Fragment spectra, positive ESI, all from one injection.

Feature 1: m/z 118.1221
42.034[2] 44.050[22][C2H6N+ (C4H10O lost)] 45.034[17][C2H5O+ (C4H11N lost)] 46.066[5][C2H8N+ (C4H8O lost)]
58.065[76][C3H8N+ (C3H8O lost)] 59.073[100] 68.051[2] 72.081[19][C4H10N+ (C2H6O lost)]
74.097[13][C4H12N+ (C2H4O lost)] 88.039[2] 100.112[21][C6H14N+ (H2O lost)] 118.121[6][precursor]
Annotation?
Likely N,N-Diethylethanolamine, CCN(CC)CCO (C6H15NO, [M+H]+).
Ranked candidates for C6H15NO [M+H]+: N,N-Diethylethanolamine, CCN(CC)CCO: 80%; not listed: 20%

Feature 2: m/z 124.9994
42.034[9] 45.034[57][C2H5O+ (HPO3 lost)] 62.962[4] 80.974[46][H2O3P+ (C2H4O lost)]
83.061[4] 84.045[4] 98.984[100][H4O4P+ (C2H2 lost)] 125.000[12][precursor]
Best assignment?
Likely formula C2H5O4P ([M+H]+, ion C2H6O4P+).
Ranked candidates: O=P1(O)OCCO1 as [M+H]+: 39%; 2-Hydroxyethyl phosphate, O=P(O)(O)OCCO as [M+H-H2O]+: 8%; not listed: 53%

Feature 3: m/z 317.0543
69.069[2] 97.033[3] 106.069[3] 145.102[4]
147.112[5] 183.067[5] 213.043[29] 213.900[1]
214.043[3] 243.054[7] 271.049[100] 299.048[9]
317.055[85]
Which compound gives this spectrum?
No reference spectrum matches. Tentative formulas, best first: C13H14N2NaO4S+, score 0.10. Mass differences fit CH2O2 to 271.049.

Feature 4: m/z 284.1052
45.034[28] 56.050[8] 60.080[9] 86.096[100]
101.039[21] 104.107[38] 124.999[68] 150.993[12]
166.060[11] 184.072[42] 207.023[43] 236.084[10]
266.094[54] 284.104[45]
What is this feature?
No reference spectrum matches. Tentative formulas, best first: C12H18N3O3S+, score 0.76. If right, neutral C12H17N3O3S, [M+H]+. If C12H18N3O3S+: fragment formulas: 266.094 C12H16N3O2S+, 236.084 C11H14N3OS+, 207.023 C9H7N2O2S+, 184.072 C7H10N3O3+, 166.060 C7H8N3O2+, 124.999 C4HN2O3+, 104.107 C5H14NO+, 101.039 C8H5+, 86.096 C5H12N+, 60.080 C3H10N+, 56.050 C3H6N+, 45.034 C2H5O+. Mass differences fit H2O to 266.094.

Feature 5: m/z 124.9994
42.034[7] 45.034[79][C2H5O+ (HPO3 lost)] 56.050[3] 57.071[1]
62.963[6] 66.032[1] 80.974[47][H2O3P+ (C2H4O lost)] 83.060[4]
84.044[4] 98.984[100][H4O4P+ (C2H2 lost)] 107.058[1] 125.000[18][precursor]
Best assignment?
Likely formula C2H5O4P ([M+H]+, ion C2H6O4P+).
Ranked candidates: O=P1(O)OCCO1 as [M+H]+: 39%; 2-Hydroxyethyl phosphate, O=P(O)(O)OCCO as [M+H-H2O]+: 8%; not listed: 53%

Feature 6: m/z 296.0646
45.058[5] 71.073[1] 86.096[32][C5H12N+] 104.107[100][C5H14NO+ choline]
236.990[19][C5H11KO6P+ from *CCOP(=O)([O-])OCC(O)CO] 296.061[9]
What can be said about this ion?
Likely Glycero-3-phosphocholine, C[N+](C)(C)CCOP(=O)([O-])OCC(O)CO (C8H20NO6P, [M+K]+). Likely class: Glycerophospholipids.
Ranked candidates for C8H20NO6P [M+K]+: Glycero-3-phosphocholine, C[N+](C)(C)CCOP(=O)([O-])OCC(O)CO: 87%; not listed: 13%

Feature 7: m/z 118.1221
44.050[22][C2H6N+ (C4H10O lost)] 45.034[8][C2H5O+ (C4H11N lost)] 46.066[2] 58.065[61][C3H8N+ (C3H8O lost)]
59.073[100] 72.081[13][C4H10N+ (C2H6O lost)] 74.097[5][C4H12N+ (C2H4O lost)] 86.096[1]
100.112[16][C6H14N+ (H2O lost)] 118.122[5][precursor]
Annotation?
Likely N,N-Diethylethanolamine, CCN(CC)CCO (C6H15NO, [M+H]+).
Ranked candidates for C6H15NO [M+H]+: N,N-Diethylethanolamine, CCN(CC)CCO: 80%; not listed: 20%

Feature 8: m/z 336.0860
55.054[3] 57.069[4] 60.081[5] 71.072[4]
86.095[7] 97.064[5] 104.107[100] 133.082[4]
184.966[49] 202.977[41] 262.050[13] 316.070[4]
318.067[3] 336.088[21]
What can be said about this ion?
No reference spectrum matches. No formula scored well. Small ions: 104.107 C5H14NO+, 86.095 C5H12N+. Possible markers: 104.107 (choline).

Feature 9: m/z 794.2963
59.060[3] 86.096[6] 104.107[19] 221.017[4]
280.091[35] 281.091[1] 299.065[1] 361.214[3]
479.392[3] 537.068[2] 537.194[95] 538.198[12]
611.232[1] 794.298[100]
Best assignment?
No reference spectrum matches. No formula scored well. Small ions: 104.107 C5H14NO+, 86.096 C5H12N+. Possible markers: 104.107 (choline).

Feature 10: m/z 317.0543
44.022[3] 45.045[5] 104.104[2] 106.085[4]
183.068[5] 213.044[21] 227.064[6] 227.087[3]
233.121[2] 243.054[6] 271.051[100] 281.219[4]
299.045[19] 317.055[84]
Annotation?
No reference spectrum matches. No formula scored well. Mass differences fit H2O to 299.045, CH2O2 to 271.051.

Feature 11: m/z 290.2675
43.018[9][C2H3O+] 43.053[7][C3H7+] 44.021[11] 56.051[9][C3H6N+]
57.069[13][C4H9+] 74.061[6][C3H8NO+] 88.080[2] 95.085[7][C7H11+]
98.976[5] 118.086[13][C5H12NO2+] 122.080[22][C4H12NO3+] 242.245[67]
272.257[4][C16H34NO2+ (H2O lost)] 290.267[100][precursor]
Which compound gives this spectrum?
Best ion formula, uncertain: C16H36NO3+.
Ranked candidates: N,N-bis(2-hydroxyethyl)dodecan-1-amine oxide, CCCCCCCCCCCC[N+]([O-])(CCO)CCO as [M+H]+: 5%; hydroxyhexadecanoate, CCCCCCCCCCCCCCC(O)C(=O)O as [M+NH4]+: 5%; not listed: 90%

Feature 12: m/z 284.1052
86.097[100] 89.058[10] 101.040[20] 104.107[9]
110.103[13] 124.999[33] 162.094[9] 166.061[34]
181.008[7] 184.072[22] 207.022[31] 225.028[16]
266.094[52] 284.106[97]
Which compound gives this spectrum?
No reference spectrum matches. Tentative formulas, best first: C12H18N3O3S+, score 0.84. If right, neutral C12H17N3O3S, [M+H]+. If C12H18N3O3S+: fragment formulas: 266.094 C12H16N3O2S+, 207.022 C9H7N2O2S+, 184.072 C7H10N3O3+, 166.061 C7H8N3O2+, 124.999 C4HN2O3+, 104.107 C5H14NO+, 101.040 C5H9S+, 86.097 C5H12N+. Mass differences fit H2O to 266.094.

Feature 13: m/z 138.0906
56.049[7][C3H6N+ (C5H6O lost)] 68.049[5][C4H6N+ (C4H6O lost)] 69.071[5][C5H9+ (C3H3NO lost)] 79.055[7][C6H7+ (C2H5NO lost)]
93.069[8][C7H9+ (CH3NO lost)] 94.061[3] 95.071[12] 96.079[7]
105.068[5] 110.094[9] 120.080[6][C8H10N+ (H2O lost)] 121.088[79]
138.091[100][precursor]
What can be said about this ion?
Likely formula C8H11NO ([M+H]+, ion C8H12NO+).
Ranked candidates: 2,4,6-Trimethylpyridine 1-oxide, Cc1cc(C)[n+]([O-])c(C)c1 as [M+H]+: 25%; 1-hydroxy-2,4,5-trimethylpyridin-1-ium, Cc1cc(C)[n+](O)cc1C as [M]+: 13%; 1-hydroxy-2,3,6-trimethylpyridin-1-ium, Cc1ccc(C)[n+](O)c1C as [M]+: 9%; 1-hydroxy-2,3,4-trimethylpyridin-1-ium, Cc1cc[n+](O)c(C)c1C as [M]+: 7%; 2,3,5-trimethyl-1-oxidopyridin-1-ium, Cc1cc(C)c(C)[n+]([O-])c1 as [M+H]+: 4%; not listed: 42%

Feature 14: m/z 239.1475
40.962[14] 45.034[100][C2H5O+] 67.053[6][C5H7+] 81.070[8][C6H9+]
89.060[52][C4H9O2+ from *CCOCCO] 109.100[4] 124.997[1] 163.071[5]
181.025[2]
Identity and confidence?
Likely pentaethylene glycol, OCCOCCOCCOCCOCCO (C10H22O6, [M+H]+).
Ranked candidates for C10H22O6 [M+H]+: pentaethylene glycol, OCCOCCOCCOCCOCCO: 80%; not listed: 20%

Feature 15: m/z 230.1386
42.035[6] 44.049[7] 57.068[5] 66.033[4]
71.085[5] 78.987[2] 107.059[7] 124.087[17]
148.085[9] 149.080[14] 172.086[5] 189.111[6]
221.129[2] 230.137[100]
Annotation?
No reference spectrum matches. No formula scored well. Small ions: 71.085 C5H11+, 57.068 C4H9+, 44.049 C2H6N+, 42.035 C2H4N+.

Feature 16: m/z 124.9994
42.034[31] 43.018[5][C2H3O+ (H3O3P lost)] 44.014[5] 45.034[66][C2H5O+ (HPO3 lost)]
58.054[2] 62.964[2] 67.054[3] 80.974[59][H2O3P+ (C2H4O lost)]
83.062[3] 84.046[11] 98.984[100][H4O4P+ (C2H2 lost)] 107.058[4]
107.083[3] 124.999[9][precursor]
What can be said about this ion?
Likely formula C2H5O4P ([M+H]+, ion C2H6O4P+).
Ranked candidates: O=P1(O)OCCO1 as [M+H]+: 39%; 2-Hydroxyethyl phosphate, O=P(O)(O)OCCO as [M+H-H2O]+: 8%; not listed: 53%

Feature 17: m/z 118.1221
43.019[2] 43.042[3] 44.050[26][C2H6N+ (C4H10O lost)] 45.034[12][C2H5O+ (C4H11N lost)]
46.065[1] 58.065[71][C3H8N+ (C3H8O lost)] 59.073[100] 70.065[1]
72.081[15][C4H10N+ (C2H6O lost)] 74.097[12][C4H12N+ (C2H4O lost)] 100.112[17][C6H14N+ (H2O lost)] 103.060[2]
118.122[6][precursor]
Identity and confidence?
Likely N,N-Diethylethanolamine, CCN(CC)CCO (C6H15NO, [M+H]+). Likely class: Organonitrogen compounds.
Ranked candidates for C6H15NO [M+H]+: N,N-Diethylethanolamine, CCN(CC)CCO: 80%; not listed: 20%

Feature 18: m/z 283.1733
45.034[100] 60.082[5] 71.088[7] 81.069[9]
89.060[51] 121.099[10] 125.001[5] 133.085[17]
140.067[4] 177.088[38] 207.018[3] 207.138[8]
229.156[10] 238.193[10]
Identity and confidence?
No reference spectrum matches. No formula scored well. Small ions: 89.060 C4H9O2+, 45.034 C2H5O+. Possible markers: 89.060 (polyethylene glycol unit).

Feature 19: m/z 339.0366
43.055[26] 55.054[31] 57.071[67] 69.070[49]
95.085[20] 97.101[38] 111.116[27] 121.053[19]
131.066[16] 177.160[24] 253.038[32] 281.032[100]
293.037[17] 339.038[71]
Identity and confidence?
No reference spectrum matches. No formula scored well. Mass differences fit C3H2O3 to 253.038. Small ions: 111.116 C8H15+, 97.101 C7H13+, 69.070 C5H9+, 57.071 C4H9+, 55.054 C4H7+, 43.055 C3H7+.

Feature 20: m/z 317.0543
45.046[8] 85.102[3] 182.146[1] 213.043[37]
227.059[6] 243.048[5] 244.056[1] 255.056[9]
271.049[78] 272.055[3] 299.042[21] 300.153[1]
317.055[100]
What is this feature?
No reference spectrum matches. Tentative formulas, best first: C16H8F3N2O2+, score 0.61; C10H13N4O6S+, score 0.39. If right, neutral C16H7F3N2O2, [M+H]+. If C16H8F3N2O2+: peaks explained: 299.042 C16H6F3N2O+, 271.049 C15H6F3N2+, 255.056 C14H8FN2O2+. Mass differences fit CH2O2 to 271.049.

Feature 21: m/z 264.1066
43.017[41][C2H3O+] 43.054[67][C3H7+] 57.068[23][C4H9+] 74.058[60]
100.039[65][C4H6NO2+] 102.055[65][C4H8NO2+] 120.065[74][C4H10NO3+] 124.076[100][C7H10NO+]
132.064[93][C5H10NO3+] 138.055[74][C7H8NO2+] 143.055[31] 161.068[33]
166.190[52] 246.096[41][C10H16NO6+ (H2O lost)]
Which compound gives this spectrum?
Likely formula C10H17NO7 ([M+H]+, ion C10H18NO7+).

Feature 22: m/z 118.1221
44.050[37][C2H6N+ (C4H10O lost)] 45.034[14][C2H5O+ (C4H11N lost)] 46.065[1] 58.065[83][C3H8N+ (C3H8O lost)]
59.073[100] 70.066[2] 72.082[29][C4H10N+ (C2H6O lost)] 74.096[11][C4H12N+ (C2H4O lost)]
100.112[20][C6H14N+ (H2O lost)] 118.122[11][precursor]
Best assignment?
Likely N,N-Diethylethanolamine, CCN(CC)CCO (C6H15NO, [M+H]+).
Ranked candidates for C6H15NO [M+H]+: N,N-Diethylethanolamine, CCN(CC)CCO: 80%; not listed: 20%

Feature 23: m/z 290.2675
57.072[15] 58.065[7][C3H8N+] 71.086[6][C5H11+] 74.061[13][C3H8NO+]
83.084[8][C6H11+] 104.071[14][C4H10NO2+] 122.081[23][C4H12NO3+] 216.980[5]
231.090[9] 242.244[50] 246.241[5][C14H32NO2+ (C2H4O lost)] 253.057[5]
272.258[16][C16H34NO2+ (H2O lost)] 290.268[100][precursor]
Which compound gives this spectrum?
Ion formula C16H36NO3+; adduct and structure open.

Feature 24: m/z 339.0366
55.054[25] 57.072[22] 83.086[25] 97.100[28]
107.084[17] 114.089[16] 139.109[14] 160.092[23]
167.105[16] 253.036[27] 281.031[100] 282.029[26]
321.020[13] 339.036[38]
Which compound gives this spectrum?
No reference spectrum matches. No formula scored well. Mass differences fit C3H2O3 to 253.036. Small ions: 97.100 C7H13+, 83.086 C6H11+, 55.054 C4H7+.

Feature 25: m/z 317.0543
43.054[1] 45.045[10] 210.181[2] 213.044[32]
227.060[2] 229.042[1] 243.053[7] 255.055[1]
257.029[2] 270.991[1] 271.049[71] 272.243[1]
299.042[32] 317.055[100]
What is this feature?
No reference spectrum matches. Tentative formulas, best first: C10H13N4O6S+, score 0.50; C12H14ClN2O6+, score 0.10. If right, neutral C10H12N4O6S, [M+H]+. If C10H13N4O6S+: assigned ions: 299.042 C10H11N4O5S+, 271.049 C9H11N4O4S+, 243.053 C8H11N4O3S+. Mass differences fit H2O to 299.042, CH2O2 to 271.049, C2H2O3 to 243.053.

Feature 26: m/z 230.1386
42.034[20][C2H4N+] 43.056[6] 44.050[3][C2H6N+] 62.060[5]
66.033[5][C4H4N+] 81.069[15][C6H9+] 82.065[15][C5H8N+] 124.086[36][C6H10N3+]
139.109[14] 148.085[48] 149.084[21] 184.165[10]
189.113[38][C10H13N4+ (C2H3N lost)] 230.138[100][precursor]
Best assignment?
Ion formula C12H16N5+; adduct and structure open. Likely class: Diazines.

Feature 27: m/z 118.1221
44.050[25][C2H6N+ (C4H10O lost)] 45.034[15][C2H5O+ (C4H11N lost)] 46.065[1] 58.065[75][C3H8N+ (C3H8O lost)]
59.073[100] 72.081[37][C4H10N+ (C2H6O lost)] 74.061[2] 74.097[12][C4H12N+ (C2H4O lost)]
100.112[11][C6H14N+ (H2O lost)] 118.121[9][precursor]
Best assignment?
Likely N,N-Diethylethanolamine, CCN(CC)CCO (C6H15NO, [M+H]+). Likely class: Organonitrogen compounds.
Ranked candidates for C6H15NO [M+H]+: N,N-Diethylethanolamine, CCN(CC)CCO: 80%; not listed: 20%

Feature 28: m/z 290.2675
43.055[6][C3H7+] 57.069[5][C4H9+] 58.065[20][C3H8N+] 85.097[4]
105.978[11] 122.081[15][C4H12NO3+] 142.049[17] 188.161[7]
219.171[5] 242.246[81][C15H32NO+ (CH4O2 lost)] 247.051[11] 272.114[6]
273.208[3] 290.268[100][precursor]
Which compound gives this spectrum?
Likely formula C16H35NO3 ([M+H]+, ion C16H36NO3+).

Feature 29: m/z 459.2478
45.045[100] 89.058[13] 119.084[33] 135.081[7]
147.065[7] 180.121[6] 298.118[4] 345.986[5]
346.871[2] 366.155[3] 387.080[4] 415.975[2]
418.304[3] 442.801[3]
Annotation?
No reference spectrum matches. Tentative formulas, best first: C25H35N2O6+, score 0.23. Small ions: 89.058 C4H9O2+.

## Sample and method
Species: Homo sapiens
Mass spectrometer: 6545 Q-TOF LC/MS
Project: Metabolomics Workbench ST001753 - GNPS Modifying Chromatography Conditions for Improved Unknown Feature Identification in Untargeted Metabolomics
